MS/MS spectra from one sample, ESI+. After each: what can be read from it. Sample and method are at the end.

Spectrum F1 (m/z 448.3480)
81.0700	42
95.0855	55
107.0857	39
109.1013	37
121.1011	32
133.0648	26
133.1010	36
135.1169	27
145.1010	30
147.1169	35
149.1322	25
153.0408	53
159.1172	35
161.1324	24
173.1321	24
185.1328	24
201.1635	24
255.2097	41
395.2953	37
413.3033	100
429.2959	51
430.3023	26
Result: Small ions: 107.0857 C8H11+, 95.0855 C7H11+, 81.0700 C6H9+. Eluted at 278 s.

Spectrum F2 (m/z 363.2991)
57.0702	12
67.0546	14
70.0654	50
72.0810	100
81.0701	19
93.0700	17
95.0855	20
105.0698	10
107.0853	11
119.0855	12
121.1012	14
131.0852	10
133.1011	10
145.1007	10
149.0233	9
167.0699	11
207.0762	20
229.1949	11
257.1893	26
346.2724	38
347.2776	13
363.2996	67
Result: Mass differences fit NH3 to 346.2724. Assigned ions: 72.0810 C4H10N+, 70.0654 C4H8N+. Tentative composition C22H39N2O2+. Estimated probability 0.76. Eluted at 245 s.

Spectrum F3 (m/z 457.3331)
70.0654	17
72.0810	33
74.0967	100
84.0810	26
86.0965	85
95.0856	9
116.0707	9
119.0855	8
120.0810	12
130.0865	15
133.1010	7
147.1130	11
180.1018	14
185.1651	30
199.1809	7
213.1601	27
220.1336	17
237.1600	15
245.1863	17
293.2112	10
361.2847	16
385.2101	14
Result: Small ions: 86.0965 C5H12N+, 74.0967 C4H12N+, 72.0810 C4H10N+. Often a marker: 86.0965 (leucine or isoleucine immonium); isomers are possible. Eluted at 174 s.

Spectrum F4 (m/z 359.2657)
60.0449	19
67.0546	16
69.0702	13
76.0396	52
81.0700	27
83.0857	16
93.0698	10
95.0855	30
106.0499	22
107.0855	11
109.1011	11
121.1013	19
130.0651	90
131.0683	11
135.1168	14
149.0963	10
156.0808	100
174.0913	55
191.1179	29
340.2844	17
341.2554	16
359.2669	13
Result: Mass differences fit H2O to 341.2554. Candidate ion formulas, none certain: C17H35N4O4+ 0.69. The first would be C17H34N4O4 as [M+H]+. If C17H35N4O4+: main product ions: 174.0913 C11H12NO+, 156.0808 C11H10N+, 130.0651 C9H8N+, 76.0396 C2H6NO2+. Eluted at 308 s.

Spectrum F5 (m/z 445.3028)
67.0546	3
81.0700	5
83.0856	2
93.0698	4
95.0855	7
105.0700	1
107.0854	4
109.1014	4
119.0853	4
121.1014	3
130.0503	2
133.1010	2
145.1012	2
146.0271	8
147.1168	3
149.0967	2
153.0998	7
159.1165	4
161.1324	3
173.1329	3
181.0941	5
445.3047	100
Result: Small ions: 109.1014 C8H13+, 95.0855 C7H11+, 81.0700 C6H9+. Eluted at 255 s.

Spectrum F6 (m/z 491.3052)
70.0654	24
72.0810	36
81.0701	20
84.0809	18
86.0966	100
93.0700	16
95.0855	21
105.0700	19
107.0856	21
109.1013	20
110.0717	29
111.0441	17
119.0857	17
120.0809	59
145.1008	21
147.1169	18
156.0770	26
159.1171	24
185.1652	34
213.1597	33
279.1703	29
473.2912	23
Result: Small ions: 120.0809 C8H10N+, 86.0966 C5H12N+, 72.0810 C4H10N+. Often a marker: 120.0809 (phenylalanine immonium), 86.0966 (leucine or isoleucine immonium); isomers are possible. Candidate ion formulas, none certain: C26H43N4O3S+ 0.24. Eluted at 183 s.

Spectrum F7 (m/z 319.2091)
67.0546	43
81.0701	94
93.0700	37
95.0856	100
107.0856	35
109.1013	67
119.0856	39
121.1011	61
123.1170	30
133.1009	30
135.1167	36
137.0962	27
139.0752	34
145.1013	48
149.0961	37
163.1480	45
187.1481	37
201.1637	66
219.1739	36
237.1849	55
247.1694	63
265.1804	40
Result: Small ions: 109.1013 C8H13+, 95.0856 C7H11+, 81.0701 C6H9+. Eluted at 190 s.

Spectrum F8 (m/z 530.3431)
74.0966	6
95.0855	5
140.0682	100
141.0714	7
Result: Small ions: 95.0855 C7H11+, 74.0966 C4H12N+. Eluted at 286 s.

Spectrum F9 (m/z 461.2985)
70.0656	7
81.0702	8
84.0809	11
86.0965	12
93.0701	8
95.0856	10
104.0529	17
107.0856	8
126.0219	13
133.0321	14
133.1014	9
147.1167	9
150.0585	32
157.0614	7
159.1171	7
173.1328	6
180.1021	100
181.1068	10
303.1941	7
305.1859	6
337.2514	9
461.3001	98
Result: Small ions: 95.0856 C7H11+, 86.0965 C5H12N+, 84.0809 C5H10N+. Eluted at 186 s.

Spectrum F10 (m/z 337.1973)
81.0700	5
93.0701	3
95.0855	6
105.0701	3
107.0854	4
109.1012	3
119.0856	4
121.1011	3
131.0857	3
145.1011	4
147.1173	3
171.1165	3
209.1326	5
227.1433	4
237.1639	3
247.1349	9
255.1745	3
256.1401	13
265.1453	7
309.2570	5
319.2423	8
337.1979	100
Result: Tentative composition C17H30NaO5+. Another ion of the same compound would help confirm this. Estimated probability 0.55. Eluted at 282 s.

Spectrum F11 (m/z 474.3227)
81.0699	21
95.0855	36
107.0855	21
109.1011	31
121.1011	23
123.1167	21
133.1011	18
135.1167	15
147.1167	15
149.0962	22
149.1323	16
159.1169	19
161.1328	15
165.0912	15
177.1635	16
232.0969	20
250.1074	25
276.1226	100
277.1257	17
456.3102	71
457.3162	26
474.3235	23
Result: Small ions: 109.1011 C8H13+, 107.0855 C8H11+, 95.0855 C7H11+. Candidate ion formulas, none certain: C28H44NO5+ 0.86. Eluted at 302 s.

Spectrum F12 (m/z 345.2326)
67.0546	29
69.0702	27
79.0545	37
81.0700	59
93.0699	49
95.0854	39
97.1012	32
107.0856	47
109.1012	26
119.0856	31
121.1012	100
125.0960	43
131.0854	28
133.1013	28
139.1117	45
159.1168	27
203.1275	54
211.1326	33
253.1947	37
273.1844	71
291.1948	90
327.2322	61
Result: Small ions: 107.0856 C8H11+, 93.0699 C7H9+, 81.0700 C6H9+. Eluted at 210 s.

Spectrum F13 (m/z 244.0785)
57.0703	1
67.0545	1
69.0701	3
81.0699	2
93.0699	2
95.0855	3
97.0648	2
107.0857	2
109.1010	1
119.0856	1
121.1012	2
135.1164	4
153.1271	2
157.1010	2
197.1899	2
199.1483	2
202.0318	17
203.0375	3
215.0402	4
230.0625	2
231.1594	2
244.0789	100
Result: Mass differences fit C3H6 to 202.0318. Candidate ion formulas, none certain: C14H14NOS+ 0.51. The first would be C14H13NOS as [M+H]+. If C14H14NOS+: assigned ions: 202.0318 C11H8NOS+, 93.0699 C7H9+, 81.0699 C6H9+, 69.0701 C5H9+. Eluted at 306 s.

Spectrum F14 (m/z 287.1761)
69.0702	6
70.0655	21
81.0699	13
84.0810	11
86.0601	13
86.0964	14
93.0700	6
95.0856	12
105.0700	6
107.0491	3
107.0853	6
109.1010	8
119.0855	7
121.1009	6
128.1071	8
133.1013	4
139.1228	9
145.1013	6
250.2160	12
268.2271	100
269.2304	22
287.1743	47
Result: Small ions: 86.0964 C5H12N+, 86.0601 C4H8NO+, 70.0655 C4H8N+. Often a marker: 70.0655 (proline immonium); isomers are possible. Eluted at 168 s.

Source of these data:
Source: Mus musculus
Acquired on: Q Exactive
Study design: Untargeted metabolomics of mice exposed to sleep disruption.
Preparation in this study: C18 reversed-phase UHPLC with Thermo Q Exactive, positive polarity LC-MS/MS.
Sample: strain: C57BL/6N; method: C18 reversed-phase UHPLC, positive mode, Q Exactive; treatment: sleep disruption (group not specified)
Dataset: ONR MouseStudy
